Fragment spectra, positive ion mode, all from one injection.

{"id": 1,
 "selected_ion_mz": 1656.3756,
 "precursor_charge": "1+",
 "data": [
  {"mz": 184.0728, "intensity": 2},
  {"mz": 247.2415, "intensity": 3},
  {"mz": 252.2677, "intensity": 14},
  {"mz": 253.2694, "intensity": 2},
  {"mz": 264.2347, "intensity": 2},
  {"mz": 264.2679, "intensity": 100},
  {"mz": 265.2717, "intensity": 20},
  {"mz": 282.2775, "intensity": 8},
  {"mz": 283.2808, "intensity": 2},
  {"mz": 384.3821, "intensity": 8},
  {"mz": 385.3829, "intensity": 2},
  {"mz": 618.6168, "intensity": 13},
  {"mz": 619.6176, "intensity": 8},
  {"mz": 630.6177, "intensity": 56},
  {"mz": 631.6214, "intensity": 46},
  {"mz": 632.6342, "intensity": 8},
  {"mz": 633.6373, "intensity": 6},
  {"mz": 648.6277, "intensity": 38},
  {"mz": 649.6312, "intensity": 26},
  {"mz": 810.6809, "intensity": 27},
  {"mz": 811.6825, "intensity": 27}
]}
Composition C96H187N2O18+; not identified further. Another ion of the same compound would help confirm this. Some main peaks are unassigned, so the spectrum may be mixed. It comes off at 13.1 min. Energy setting: 25.

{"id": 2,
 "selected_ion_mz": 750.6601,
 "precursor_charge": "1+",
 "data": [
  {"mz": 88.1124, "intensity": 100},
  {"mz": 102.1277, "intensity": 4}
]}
Low-mass fragments fit 88.1124 C5H14N+. Candidate ion formulas, none certain: C46H88NO6+ 0.91. The spectrum may be mixed. It comes off at 12.7 min. Energy setting: 25.

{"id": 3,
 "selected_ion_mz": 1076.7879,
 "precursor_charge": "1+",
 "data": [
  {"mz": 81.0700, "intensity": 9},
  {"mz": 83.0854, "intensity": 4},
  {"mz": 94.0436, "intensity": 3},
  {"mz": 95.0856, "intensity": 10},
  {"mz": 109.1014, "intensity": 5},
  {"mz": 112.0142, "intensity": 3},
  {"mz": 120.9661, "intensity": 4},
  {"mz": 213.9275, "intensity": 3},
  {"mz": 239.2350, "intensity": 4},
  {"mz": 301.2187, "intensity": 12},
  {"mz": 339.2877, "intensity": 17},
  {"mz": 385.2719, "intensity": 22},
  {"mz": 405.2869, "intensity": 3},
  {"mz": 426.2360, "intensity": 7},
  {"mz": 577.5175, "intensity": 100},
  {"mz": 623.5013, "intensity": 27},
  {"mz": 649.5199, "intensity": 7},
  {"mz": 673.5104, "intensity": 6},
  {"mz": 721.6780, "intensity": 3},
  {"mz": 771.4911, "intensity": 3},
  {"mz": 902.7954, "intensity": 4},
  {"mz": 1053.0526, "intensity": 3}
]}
Low-mass fragments fit 95.0856 C7H11+, 81.0700 C6H9+. It comes off at 13.3 min. Energy setting: 25.

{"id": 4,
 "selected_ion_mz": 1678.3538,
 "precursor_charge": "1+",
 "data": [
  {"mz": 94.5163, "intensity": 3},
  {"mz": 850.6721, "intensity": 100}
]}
Composition C96H186N2NaO18+; not identified further. Another ion of the same compound would help confirm this. Some main peaks are unassigned, so the spectrum may be mixed. It comes off at 13.1 min. Energy setting: 25.

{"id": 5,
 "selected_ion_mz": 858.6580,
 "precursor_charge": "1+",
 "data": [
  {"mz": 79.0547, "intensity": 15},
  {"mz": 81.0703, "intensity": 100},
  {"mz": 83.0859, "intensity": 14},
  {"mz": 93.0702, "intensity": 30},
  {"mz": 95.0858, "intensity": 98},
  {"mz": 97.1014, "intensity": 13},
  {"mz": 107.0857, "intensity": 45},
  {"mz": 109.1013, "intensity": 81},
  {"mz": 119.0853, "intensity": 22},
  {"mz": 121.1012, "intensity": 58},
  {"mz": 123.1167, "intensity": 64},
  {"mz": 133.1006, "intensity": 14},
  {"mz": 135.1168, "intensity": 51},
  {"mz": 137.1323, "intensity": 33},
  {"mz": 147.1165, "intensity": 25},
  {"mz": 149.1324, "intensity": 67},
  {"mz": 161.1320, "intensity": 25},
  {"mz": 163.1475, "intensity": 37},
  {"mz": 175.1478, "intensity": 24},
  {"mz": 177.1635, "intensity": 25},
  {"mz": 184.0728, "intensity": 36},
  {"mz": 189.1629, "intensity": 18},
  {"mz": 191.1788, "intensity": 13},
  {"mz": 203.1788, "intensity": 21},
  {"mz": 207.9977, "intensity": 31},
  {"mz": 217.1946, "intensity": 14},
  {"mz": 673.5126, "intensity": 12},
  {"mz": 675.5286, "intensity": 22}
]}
Low-mass fragments fit 149.1324 C11H17+, 147.1165 C11H15+, 137.1323 C10H17+, 135.1168 C10H15+, 123.1167 C9H15+, 121.1012 C9H13+, 119.0853 C9H11+, 109.1013 C8H13+, 107.0857 C8H11+, 97.1014 C7H13+, 95.0858 C7H11+, 93.0702 C7H9+, 83.0859 C6H11+, 81.0703 C6H9+, 79.0547 C6H7+. It comes off at 13.0 min. Energy setting: 25.

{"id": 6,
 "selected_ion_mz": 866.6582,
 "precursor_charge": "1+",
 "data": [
  {"mz": 75.9527, "intensity": 3},
  {"mz": 81.0703, "intensity": 2},
  {"mz": 86.0968, "intensity": 24, "assignment": "C5H12N+"},
  {"mz": 95.0859, "intensity": 3},
  {"mz": 109.1012, "intensity": 3},
  {"mz": 146.9814, "intensity": 91, "assignment": "C2H5NaO4P+"},
  {"mz": 184.0730, "intensity": 6},
  {"mz": 301.2123, "intensity": 4},
  {"mz": 467.2541, "intensity": 5, "assignment": "C23H41NaO6P+"},
  {"mz": 654.6173, "intensity": 3},
  {"mz": 661.6123, "intensity": 35},
  {"mz": 683.5938, "intensity": 100, "assignment": "C43H80NaO4+"},
  {"mz": 778.6075, "intensity": 4},
  {"mz": 807.4105, "intensity": 2},
  {"mz": 807.5861, "intensity": 69, "assignment": "C45H85NaO8P+ loss of C3H9N"},
  {"mz": 866.6588, "intensity": 91, "assignment": "precursor"}
]}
Likely the lipid PC 40:1 (C48H94NO8P, [M+Na]+). Another ion of the same compound would help confirm this. It comes off at 13.0 min. Energy setting: 25.

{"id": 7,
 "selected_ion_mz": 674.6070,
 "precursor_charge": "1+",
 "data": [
  {"mz": 81.0705, "intensity": 21, "assignment": "C6H9+"},
  {"mz": 85.1016, "intensity": 25, "assignment": "C6H13+"},
  {"mz": 88.1124, "intensity": 22},
  {"mz": 91.0546, "intensity": 14, "assignment": "C7H7+"},
  {"mz": 93.0702, "intensity": 14, "assignment": "C7H9+"},
  {"mz": 95.0858, "intensity": 19, "assignment": "C7H11+"},
  {"mz": 105.0701, "intensity": 14, "assignment": "C8H9+"},
  {"mz": 109.1014, "intensity": 16, "assignment": "C8H13+"},
  {"mz": 119.0858, "intensity": 19, "assignment": "C9H11+"},
  {"mz": 131.0850, "intensity": 17, "assignment": "C10H11+"},
  {"mz": 133.1013, "intensity": 23, "assignment": "C10H13+"},
  {"mz": 135.1172, "intensity": 19, "assignment": "C10H15+"},
  {"mz": 145.1016, "intensity": 25, "assignment": "C11H13+"},
  {"mz": 159.1166, "intensity": 21, "assignment": "C12H15+"},
  {"mz": 173.1327, "intensity": 26, "assignment": "C13H17+"},
  {"mz": 175.1483, "intensity": 14, "assignment": "C13H19+"},
  {"mz": 187.1482, "intensity": 21, "assignment": "C14H19+"},
  {"mz": 201.1636, "intensity": 23, "assignment": "C15H21+"},
  {"mz": 213.1637, "intensity": 16, "assignment": "C16H21+"},
  {"mz": 215.1796, "intensity": 21, "assignment": "C16H23+"},
  {"mz": 252.2701, "intensity": 19, "assignment": "C17H34N+"},
  {"mz": 264.2674, "intensity": 75},
  {"mz": 295.2416, "intensity": 31, "assignment": "C22H31+"},
  {"mz": 313.2517, "intensity": 69, "assignment": "C22H33O+"},
  {"mz": 387.2878, "intensity": 100},
  {"mz": 639.5677, "intensity": 16},
  {"mz": 656.6314, "intensity": 27},
  {"mz": 657.5771, "intensity": 13}
]}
Composition C43H80NO4+; not identified further. It comes off at 13.0 min. Energy setting: 25.

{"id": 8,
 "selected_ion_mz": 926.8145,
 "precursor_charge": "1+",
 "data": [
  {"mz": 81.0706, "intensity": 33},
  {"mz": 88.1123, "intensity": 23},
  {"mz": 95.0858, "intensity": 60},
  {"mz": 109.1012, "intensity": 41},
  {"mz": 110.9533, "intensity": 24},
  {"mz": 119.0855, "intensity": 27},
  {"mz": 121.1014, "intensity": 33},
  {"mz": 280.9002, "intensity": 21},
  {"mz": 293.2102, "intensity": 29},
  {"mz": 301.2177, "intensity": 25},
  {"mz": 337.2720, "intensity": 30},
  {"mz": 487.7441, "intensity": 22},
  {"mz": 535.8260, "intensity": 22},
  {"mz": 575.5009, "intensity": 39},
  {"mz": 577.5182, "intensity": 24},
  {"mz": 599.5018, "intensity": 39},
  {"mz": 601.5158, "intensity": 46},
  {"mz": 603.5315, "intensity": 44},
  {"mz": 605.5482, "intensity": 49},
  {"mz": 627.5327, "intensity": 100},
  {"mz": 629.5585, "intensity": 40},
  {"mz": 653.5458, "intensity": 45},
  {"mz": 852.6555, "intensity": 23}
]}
Composition C59H108NO6+; not identified further. It comes off at 13.2 min. Energy setting: 25.

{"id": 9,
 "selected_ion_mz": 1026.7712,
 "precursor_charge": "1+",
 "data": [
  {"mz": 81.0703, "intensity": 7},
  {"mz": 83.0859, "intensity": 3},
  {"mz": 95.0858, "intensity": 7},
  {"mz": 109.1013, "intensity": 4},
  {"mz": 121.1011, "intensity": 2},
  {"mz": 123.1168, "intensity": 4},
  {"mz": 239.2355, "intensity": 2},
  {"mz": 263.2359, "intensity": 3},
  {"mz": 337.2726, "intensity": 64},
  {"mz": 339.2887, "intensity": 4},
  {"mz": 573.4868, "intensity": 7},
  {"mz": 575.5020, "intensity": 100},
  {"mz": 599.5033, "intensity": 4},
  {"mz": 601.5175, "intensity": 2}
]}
Low-mass fragments fit 95.0858 C7H11+, 81.0703 C6H9+. It comes off at 12.9 min. Energy setting: 25.

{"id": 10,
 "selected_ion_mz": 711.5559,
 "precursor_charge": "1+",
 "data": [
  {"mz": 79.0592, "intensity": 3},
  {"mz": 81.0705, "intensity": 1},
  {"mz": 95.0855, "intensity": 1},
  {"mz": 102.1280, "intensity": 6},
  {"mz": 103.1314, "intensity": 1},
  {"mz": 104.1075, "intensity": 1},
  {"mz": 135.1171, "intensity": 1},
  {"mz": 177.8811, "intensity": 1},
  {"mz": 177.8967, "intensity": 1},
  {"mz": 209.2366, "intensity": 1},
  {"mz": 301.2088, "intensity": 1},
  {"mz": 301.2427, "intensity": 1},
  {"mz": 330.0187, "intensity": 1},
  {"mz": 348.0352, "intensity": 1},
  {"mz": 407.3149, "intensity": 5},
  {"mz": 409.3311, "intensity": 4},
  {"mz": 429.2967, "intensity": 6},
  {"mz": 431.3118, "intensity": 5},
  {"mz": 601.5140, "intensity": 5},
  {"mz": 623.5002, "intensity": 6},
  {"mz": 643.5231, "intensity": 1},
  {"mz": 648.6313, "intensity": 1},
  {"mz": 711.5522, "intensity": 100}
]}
Low-mass fragments fit 135.1171 C10H15+, 104.1075 C5H14NO+, 102.1280 C6H16N+, 95.0855 C7H11+, 81.0705 C6H9+. Often a marker: 104.1075 (choline); isomers are possible. It comes off at 12.8 min. Energy setting: 25.

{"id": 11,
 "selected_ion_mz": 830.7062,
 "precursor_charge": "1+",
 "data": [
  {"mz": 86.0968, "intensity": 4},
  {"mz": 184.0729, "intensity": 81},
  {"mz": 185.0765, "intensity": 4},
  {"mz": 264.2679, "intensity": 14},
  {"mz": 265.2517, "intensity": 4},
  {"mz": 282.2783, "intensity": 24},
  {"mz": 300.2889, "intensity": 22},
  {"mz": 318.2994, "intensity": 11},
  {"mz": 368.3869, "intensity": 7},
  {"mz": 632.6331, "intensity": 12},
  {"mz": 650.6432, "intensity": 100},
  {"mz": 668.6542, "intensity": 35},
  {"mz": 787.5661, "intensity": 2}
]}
Precursor loses C6H10O5 to 668.6542, C6H12O6 to 650.6432. It comes off at 12.9 min. Energy setting: 25.

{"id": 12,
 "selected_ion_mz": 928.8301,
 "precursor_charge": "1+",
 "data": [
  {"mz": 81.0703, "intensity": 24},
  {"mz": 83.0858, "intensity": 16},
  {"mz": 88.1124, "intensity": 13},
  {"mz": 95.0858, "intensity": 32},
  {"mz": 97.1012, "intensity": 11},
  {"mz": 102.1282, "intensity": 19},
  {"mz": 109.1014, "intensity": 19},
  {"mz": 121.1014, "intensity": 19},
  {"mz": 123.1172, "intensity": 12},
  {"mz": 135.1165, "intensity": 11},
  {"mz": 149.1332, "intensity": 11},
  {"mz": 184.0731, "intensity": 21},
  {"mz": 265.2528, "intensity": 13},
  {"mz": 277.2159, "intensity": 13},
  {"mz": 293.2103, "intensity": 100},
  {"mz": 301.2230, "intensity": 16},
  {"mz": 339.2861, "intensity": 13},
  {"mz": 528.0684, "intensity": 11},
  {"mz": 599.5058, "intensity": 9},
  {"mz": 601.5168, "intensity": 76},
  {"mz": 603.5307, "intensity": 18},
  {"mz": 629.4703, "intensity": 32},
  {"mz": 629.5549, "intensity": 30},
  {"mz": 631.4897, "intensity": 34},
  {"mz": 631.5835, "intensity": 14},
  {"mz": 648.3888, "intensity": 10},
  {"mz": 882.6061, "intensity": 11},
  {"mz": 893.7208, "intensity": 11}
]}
Composition C59H110NO6+; not identified further. It comes off at 13.1 min. Energy setting: 25.

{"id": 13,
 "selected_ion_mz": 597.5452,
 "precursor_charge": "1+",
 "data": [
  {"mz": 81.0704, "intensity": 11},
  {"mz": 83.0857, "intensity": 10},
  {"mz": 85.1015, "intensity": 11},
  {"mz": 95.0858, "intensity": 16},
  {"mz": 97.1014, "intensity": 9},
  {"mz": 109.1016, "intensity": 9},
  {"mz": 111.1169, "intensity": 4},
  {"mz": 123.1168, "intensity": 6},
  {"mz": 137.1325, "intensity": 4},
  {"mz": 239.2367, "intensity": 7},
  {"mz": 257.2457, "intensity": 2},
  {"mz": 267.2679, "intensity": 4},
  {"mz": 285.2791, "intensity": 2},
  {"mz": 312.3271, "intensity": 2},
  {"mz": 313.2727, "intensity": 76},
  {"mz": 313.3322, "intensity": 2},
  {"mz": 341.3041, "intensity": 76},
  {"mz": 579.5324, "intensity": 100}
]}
Composition C37H73O5+; not identified further. It comes off at 13.0 min. Energy setting: 25.

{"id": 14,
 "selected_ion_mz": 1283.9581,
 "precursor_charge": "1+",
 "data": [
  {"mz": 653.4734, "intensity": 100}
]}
Ion formula probably C78H132NaO12+. Another ion of the same compound would help confirm this. Some main peaks are unassigned, so the spectrum may be mixed. It comes off at 12.9 min. Energy setting: 25.

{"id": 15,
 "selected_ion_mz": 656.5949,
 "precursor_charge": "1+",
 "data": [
  {"mz": 164.1403, "intensity": 1, "assignment": "C9H19NNa+"},
  {"mz": 164.1580, "intensity": 1},
  {"mz": 656.5935, "intensity": 100, "assignment": "precursor"}
]}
A weak lead: Cer 41:2;O2, C41H79NO3, [M+Na]+. Another ion of the same compound would help confirm this. It comes off at 12.7 min. Energy setting: 25.

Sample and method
Organism: Mus musculus
Instrument: Thermo Q Exactive Plus Orbitrap
Method: positive mode, reversed phase C18
Time: 3 h NAC
Genotype: wild type
Treatment: 24 h fasting then N-acetylcysteine
Material: liver
Sample: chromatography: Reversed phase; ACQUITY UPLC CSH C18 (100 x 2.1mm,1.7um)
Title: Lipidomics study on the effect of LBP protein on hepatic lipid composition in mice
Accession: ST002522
